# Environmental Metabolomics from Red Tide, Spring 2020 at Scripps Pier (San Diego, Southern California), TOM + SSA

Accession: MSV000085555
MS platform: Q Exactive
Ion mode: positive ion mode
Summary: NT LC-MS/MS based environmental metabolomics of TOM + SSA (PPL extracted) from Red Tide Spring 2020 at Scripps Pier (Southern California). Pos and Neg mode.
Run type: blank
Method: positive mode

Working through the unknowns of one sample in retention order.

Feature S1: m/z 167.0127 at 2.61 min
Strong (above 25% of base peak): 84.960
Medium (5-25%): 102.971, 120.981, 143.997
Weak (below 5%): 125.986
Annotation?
Reads as inorganic or metal-containing ion.

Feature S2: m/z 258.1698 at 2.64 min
Strong (above 25% of base peak): 258.170 [C13H24NO4+ (precursor)]
Medium (5-25%): 123.117 [C9H15+ (loss of C4H9NO4)], 241.155, 81.071 [C6H9+ (loss of C7H15NO4)], 89.060 [C4H9O2+ (loss of C9H15NO2)], 133.086 [C6H13O3+ (loss of C7H11NO)]
Weak (below 5%): 91.065, 84.081 [C5H10N+ (loss of C8H14O4)], 135.091, 90.064, 140.144 [C9H18N+ (loss of C4H6O4)], 95.086 [C7H11+ (loss of C6H13NO4)], 216.951, 234.961, 134.089, 91.951, 84.960, 105.983
Annotation?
Ion formula probably C13H24NO4+.

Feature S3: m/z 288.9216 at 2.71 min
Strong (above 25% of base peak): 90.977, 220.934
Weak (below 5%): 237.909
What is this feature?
Reads as inorganic or metal-containing ion.

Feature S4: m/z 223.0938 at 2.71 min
Strong (above 25% of base peak): 223.094 [C10H16NaO4+ (precursor)]
Medium (5-25%): 119.016, 87.045 [C4H7O2+ (loss of C6H9NaO2)], 125.021 [C4H6NaO3+ (loss of C6H10O)], 105.001, 117.055 [C5H9O3+ (loss of C5H7NaO)]
Weak (below 5%): 89.060 [C4H9O2+ (loss of C6H7NaO2)], 149.024, 103.076 [C5H11O2+ (loss of C5H5NaO2)], 199.997, 137.027, 90.977, 176.981, 191.037, 103.039 [C4H7O3+ (loss of C6H9NaO)], 206.028, 205.084 [C10H14NaO3+ (loss of H2O)], 143.071 [C7H11O3+ (loss of C3H5NaO)], 121.063 [C6H10NaO+ (loss of C4H6O3)], 153.131
Best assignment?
Ion C10H16NaO4+, likely [M+Na]+ of C10H16O4; structure open. A better scan would help confirm this.

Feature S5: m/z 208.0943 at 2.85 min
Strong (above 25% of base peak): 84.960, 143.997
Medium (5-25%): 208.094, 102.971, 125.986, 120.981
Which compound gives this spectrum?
The ion is C9H15NNaO3+. Another ion of the same compound would help confirm this. Some main peaks are unassigned, so the spectrum may be mixed.

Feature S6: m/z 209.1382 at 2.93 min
Strong (above 25% of base peak): 103.076 [C5H11O2+ (loss of C4H10O3)], 89.060 [C4H9O2+ (loss of C5H12O3)], 84.960
Medium (5-25%): 133.086 [C6H13O3+ (loss of C3H8O2)], 143.997, 85.964, 102.971, 147.102 [C7H15O3+ (loss of C2H6O2)]
Weak (below 5%): 121.063, 149.096, 125.987, 191.035, 145.000, 191.069, 120.981
Identity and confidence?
Tentatively COCCOCCOCCOCCO or a related isomer (C9H20O5, [M+H]+). A better scan would help confirm this.
Ranked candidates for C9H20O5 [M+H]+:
- 0.38 COCCOCCOCCOCCO
- 0.62 none of these

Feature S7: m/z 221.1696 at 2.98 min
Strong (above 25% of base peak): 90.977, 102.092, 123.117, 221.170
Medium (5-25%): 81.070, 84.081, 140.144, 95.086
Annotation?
By mass alone: 102.092 C5H12NO+. No confident formula. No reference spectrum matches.

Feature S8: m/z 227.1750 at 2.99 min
Strong (above 25% of base peak): 100.113 [C6H14N+ (loss of C6H9NO2)], 90.977, 227.175 [C12H23N2O2+ (precursor)], 209.165 [C12H21N2O+ (loss of H2O)]
Medium (5-25%): 123.081 [C8H11O+ (loss of C4H12N2O)], 169.086, 158.964, 121.101 [C9H13+ (loss of C3H10N2O2)]
Weak (below 5%): 149.096 [C10H13O+ (loss of C2H10N2O)], 109.065 [C7H9O+ (loss of C5H14N2O)], 83.086
Best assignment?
[M+H]+ of C12H22N2O2; best candidate, uncertain: 1,8-diazacyclotetradecane-2,7-dione, O=C1CCCCC(=O)NCCCCCCN1.
Ranked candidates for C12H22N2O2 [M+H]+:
- 0.63 1,8-diazacyclotetradecane-2,7-dione, O=C1CCCCC(=O)NCCCCCCN1
- 0.37 none of these

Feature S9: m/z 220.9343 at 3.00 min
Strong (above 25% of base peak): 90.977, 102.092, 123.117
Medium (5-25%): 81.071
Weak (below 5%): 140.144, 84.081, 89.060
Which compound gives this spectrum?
No confident formula. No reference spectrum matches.

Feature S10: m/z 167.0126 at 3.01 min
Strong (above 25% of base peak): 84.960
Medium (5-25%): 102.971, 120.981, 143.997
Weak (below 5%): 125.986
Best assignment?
Reads as inorganic or metal-containing ion.

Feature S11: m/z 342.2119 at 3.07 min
Strong (above 25% of base peak): 103.039 [C4H7O3+], 297.154, 87.045 [C4H7O2+], 89.060 [C4H9O2+], 133.086 [C6H13O3+], 131.070 [C6H11O3+]
Medium (5-25%): 175.096 [C8H15O4+ (loss of C6H17NO4)], 295.891, 251.148, 177.113 [C8H17O4+ (loss of C6H15NO4)], 147.066 [C6H11O4+ (loss of C8H21NO4)], 269.159, 191.092, 279.144 [C12H23O7+ (loss of C2H9NO)], 342.212 [C14H32NO8+ (precursor)], 163.096, 165.112 [C7H17O4+ (loss of C7H15NO4)]
Weak (below 5%): 235.119, 103.076 [C5H11O2+], 214.977, 139.022, 284.351, 95.049
Best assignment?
Tentatively CCOC(=O)COCCOCCOCCOCCOCCO or a related isomer (C14H28O8, [M+NH4]+).
Ranked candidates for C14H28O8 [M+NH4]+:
- 0.42 CCOC(=O)COCCOCCOCCOCCOCCO
- 0.58 none of these

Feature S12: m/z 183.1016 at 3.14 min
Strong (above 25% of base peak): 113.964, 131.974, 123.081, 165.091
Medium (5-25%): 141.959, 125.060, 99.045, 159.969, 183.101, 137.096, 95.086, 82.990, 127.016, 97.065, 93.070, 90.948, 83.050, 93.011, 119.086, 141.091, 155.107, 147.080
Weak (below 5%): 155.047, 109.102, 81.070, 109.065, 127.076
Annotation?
Ion C10H15O3+, likely [M+H]+ of C10H14O3; structure open. Some main peaks are unassigned, so the spectrum may be mixed.

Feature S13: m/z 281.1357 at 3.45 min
Strong (above 25% of base peak): 281.137 [C13H22NaO5+ (precursor)], 223.094 [C10H16NaO4+ (loss of C3H6O)]
Medium (5-25%): 87.045 [C4H7O2+ (loss of C9H15NaO3)], 123.042 [C5H8NaO2+ (loss of C8H14O3)], 179.104 [C9H16NaO2+ (loss of C4H6O3)], 125.021 [C4H6NaO3+ (loss of C9H16O2)]
Weak (below 5%): 82.946, 181.084 [C8H14NaO3+ (loss of C5H8O2)], 217.039, 165.053 [C7H10NaO3+ (loss of C6H12O2)]
Best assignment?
Ion C13H22NaO5+, likely [M+Na]+ of C13H22O5; structure open.

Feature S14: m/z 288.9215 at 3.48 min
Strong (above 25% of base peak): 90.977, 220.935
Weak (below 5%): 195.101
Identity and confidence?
Reads as inorganic or metal-containing ion.

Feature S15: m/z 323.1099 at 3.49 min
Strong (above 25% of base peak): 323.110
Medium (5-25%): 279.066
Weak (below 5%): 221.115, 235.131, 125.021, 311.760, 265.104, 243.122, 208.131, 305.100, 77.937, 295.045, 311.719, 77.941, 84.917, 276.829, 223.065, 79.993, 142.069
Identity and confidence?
Ion formula probably C14H20NaO7+.

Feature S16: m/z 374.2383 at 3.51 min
Strong (above 25% of base peak): 87.045 [C4H7O2+], 131.070 [C6H11O3+], 89.060 [C4H9O2+]
Medium (5-25%): 133.086 [C6H13O3+], 175.097 [C8H15O4+ (loss of C7H21NO5)], 239.150 [C10H23O6+ (loss of C5H13NO3)], 219.123, 207.123, 251.150, 103.076 [C5H11O2+], 177.113 [C8H17O4+ (loss of C7H19NO5)]
Weak (below 5%): 307.174, 311.733, 121.086, 77.934, 195.123, 113.060
Annotation?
Ion formula probably C15H36NO9+.
Ranked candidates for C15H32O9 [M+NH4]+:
- 0.41 COC(O)COCCOCCOCCOCCOCCOCCO
- 0.59 none of these

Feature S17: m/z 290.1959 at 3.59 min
Strong (above 25% of base peak): 169.086, 227.128 [C12H19O4+ (loss of C2H9NO)]
Medium (5-25%): 127.076 [C7H11O2+ (loss of C7H17NO3)], 109.065 [C7H9O+ (loss of C7H19NO4)], 101.060 [C5H9O2+ (loss of C9H19NO3)], 167.107, 139.112 [C9H15O+ (loss of C5H13NO4)], 273.133, 111.044 [C6H7O2+ (loss of C8H21NO3)], 121.101 [C9H13+ (loss of C5H15NO5)], 255.123, 123.081 [C8H11O+ (loss of C6H17NO4)], 185.117 [C10H17O3+ (loss of C4H11NO2)], 237.112, 115.076 [C6H11O2+ (loss of C8H17NO3)]
Weak (below 5%): 90.977, 97.065 [C6H9O+ (loss of C8H19NO4)], 209.118 [C12H17O3+ (loss of C2H11NO2)], 219.102, 149.096 [C10H13O+ (loss of C4H15NO4)], 157.123 [C9H17O2+ (loss of C5H11NO3)], 81.071, 153.092, 123.117, 177.091, 192.911
What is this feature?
Ion formula probably C14H28NO5+.

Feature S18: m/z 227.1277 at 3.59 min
Strong (above 25% of base peak): 90.977, 123.081 [C8H11O+ (loss of C4H8O3)], 169.086 [C9H13O3+ (loss of C3H6O)], 109.065 [C7H9O+ (loss of C5H10O3)], 167.118, 121.101 [C9H13+ (loss of C3H6O4)], 149.096 [C10H13O+ (loss of C2H6O3)]
Medium (5-25%): 227.126 [C12H19O4+ (precursor)], 135.081 [C9H11O+ (loss of C3H8O3)], 191.106 [C12H15O2+ (loss of 2 H2O)], 163.112 [C11H15O+ (loss of CH2O2 + H2O)], 111.045 [C6H7O2+ (loss of C6H12O2)], 107.086 [C8H11+ (loss of C4H8O4)], 81.070 [C6H9+ (loss of C6H10O4)], 113.060 [C6H9O2+ (loss of C6H10O2)], 158.964, 100.113, 97.040, 173.096 [C12H13O+ (loss of 3 H2O)], 139.112 [C9H15O+ (loss of C3H4O3)], 145.101 [C11H13+ (loss of CH6O4)], 209.117, 97.065 [C6H9O+ (loss of C6H10O3)]
Weak (below 5%): 93.070 [C7H9+ (loss of C5H10O4)], 141.091 [C8H13O2+ (loss of C4H6O2)], 84.960, 151.076, 163.003
Annotation?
Ion C12H19O4+, likely [M+H]+ of C12H18O4; structure open.

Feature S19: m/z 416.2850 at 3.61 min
Strong (above 25% of base peak): 89.060 [C4H9O2+], 133.086 [C6H13O3+], 371.227
Medium (5-25%): 177.112 [C8H17O4+], 416.285 [C18H42NO9+ (precursor)], 283.175, 103.039 [C4H7O3+], 87.045 [C4H7O2+]
Weak (below 5%): 216.124 [C10H18NO4+], 327.201, 202.107, 99.045 [C5H7O2+], 221.139
What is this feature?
Ion C18H42NO9+, likely [M+NH4]+ of C18H38O9; structure open. Class: Organooxygen compounds.
Ranked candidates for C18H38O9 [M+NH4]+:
- 0.41 3,6,9,12,15,18,21,24-octaoxahexacosan-1-ol, CCOCCOCCOCCOCCOCCOCCOCCOCCO
- 0.59 none of these
